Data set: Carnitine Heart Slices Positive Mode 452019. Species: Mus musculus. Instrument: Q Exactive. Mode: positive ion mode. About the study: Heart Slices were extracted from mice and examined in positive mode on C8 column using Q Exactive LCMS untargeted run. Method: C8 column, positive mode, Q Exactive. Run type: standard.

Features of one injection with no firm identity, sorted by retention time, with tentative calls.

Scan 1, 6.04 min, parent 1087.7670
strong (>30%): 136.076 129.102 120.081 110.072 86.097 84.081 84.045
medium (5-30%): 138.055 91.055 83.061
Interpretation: Small ions: 138.055 C7H8NO2+, 136.076 C8H10NO+, 129.102 C6H13N2O+, 120.081 C8H10N+, 110.072 C5H8N3+, 91.055 C7H7+, 86.097 C5H12N+, 84.081 C5H10N+, 84.045 C4H6NO+, 83.061 C4H7N2+. Often a marker: 136.076 (tyrosine immonium), 120.081 (phenylalanine immonium), 110.072 (histidine immonium); isomers are possible.

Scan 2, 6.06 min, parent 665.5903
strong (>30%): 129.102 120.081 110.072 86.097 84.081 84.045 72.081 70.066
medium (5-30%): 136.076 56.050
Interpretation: Small ions: 136.076 C8H10NO+, 129.102 C6H13N2O+, 120.081 C8H10N+, 110.072 C5H8N3+, 86.097 C5H12N+, 84.081 C5H10N+, 84.045 C4H6NO+. Often a marker: 136.076 (tyrosine immonium), 120.081 (phenylalanine immonium), 110.072 (histidine immonium); isomers are possible.

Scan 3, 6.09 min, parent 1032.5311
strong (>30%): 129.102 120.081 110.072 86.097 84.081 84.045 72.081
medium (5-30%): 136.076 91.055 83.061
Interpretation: Small ions: 136.076 C8H10NO+, 129.102 C6H13N2O+, 120.081 C8H10N+, 110.072 C5H8N3+, 91.055 C7H7+, 86.097 C5H12N+, 84.081 C5H10N+, 84.045 C4H6NO+, 83.061 C4H7N2+. Often a marker: 136.076 (tyrosine immonium), 120.081 (phenylalanine immonium), 110.072 (histidine immonium); isomers are possible.

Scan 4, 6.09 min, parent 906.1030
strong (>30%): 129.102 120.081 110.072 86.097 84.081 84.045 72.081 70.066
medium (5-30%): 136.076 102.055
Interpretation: Small ions: 136.076 C8H10NO+, 129.102 C6H13N2O+, 120.081 C8H10N+, 110.072 C5H8N3+, 102.055 C4H8NO2+, 86.097 C5H12N+, 84.081 C5H10N+, 84.045 C4H6NO+. Often a marker: 136.076 (tyrosine immonium), 120.081 (phenylalanine immonium), 110.072 (histidine immonium); isomers are possible.

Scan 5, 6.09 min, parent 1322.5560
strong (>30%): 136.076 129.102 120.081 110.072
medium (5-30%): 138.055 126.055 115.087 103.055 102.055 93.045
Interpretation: Small ions: 138.055 C7H8NO2+, 136.076 C8H10NO+, 129.102 C6H13N2O+, 126.055 C6H8NO2+, 120.081 C8H10N+, 115.087 C5H11N2O+, 110.072 C5H8N3+, 103.055 C8H7+, 102.055 C4H8NO2+, 93.045 C5H5N2+. Often a marker: 136.076 (tyrosine immonium), 120.081 (phenylalanine immonium), 110.072 (histidine immonium); isomers are possible.

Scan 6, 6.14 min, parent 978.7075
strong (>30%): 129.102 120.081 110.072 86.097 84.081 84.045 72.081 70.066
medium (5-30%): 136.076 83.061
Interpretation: Small ions: 136.076 C8H10NO+, 129.102 C6H13N2O+, 120.081 C8H10N+, 110.072 C5H8N3+, 86.097 C5H12N+, 84.081 C5H10N+, 84.045 C4H6NO+, 83.061 C4H7N2+. Often a marker: 136.076 (tyrosine immonium), 120.081 (phenylalanine immonium), 110.072 (histidine immonium); isomers are possible.

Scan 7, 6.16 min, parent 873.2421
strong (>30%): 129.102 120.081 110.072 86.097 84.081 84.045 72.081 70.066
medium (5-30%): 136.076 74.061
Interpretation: Small ions: 136.076 C8H10NO+, 129.102 C6H13N2O+, 120.081 C8H10N+, 110.072 C5H8N3+, 86.097 C5H12N+, 84.081 C5H10N+, 84.045 C4H6NO+. Often a marker: 136.076 (tyrosine immonium), 120.081 (phenylalanine immonium), 110.072 (histidine immonium); isomers are possible.

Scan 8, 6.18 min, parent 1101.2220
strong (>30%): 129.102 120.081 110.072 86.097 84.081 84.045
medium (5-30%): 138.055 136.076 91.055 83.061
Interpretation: Small ions: 138.055 C7H8NO2+, 136.076 C8H10NO+, 129.102 C6H13N2O+, 120.081 C8H10N+, 110.072 C5H8N3+, 91.055 C7H7+, 86.097 C5H12N+, 84.081 C5H10N+, 84.045 C4H6NO+, 83.061 C4H7N2+. Often a marker: 136.076 (tyrosine immonium), 120.081 (phenylalanine immonium), 110.072 (histidine immonium); isomers are possible.
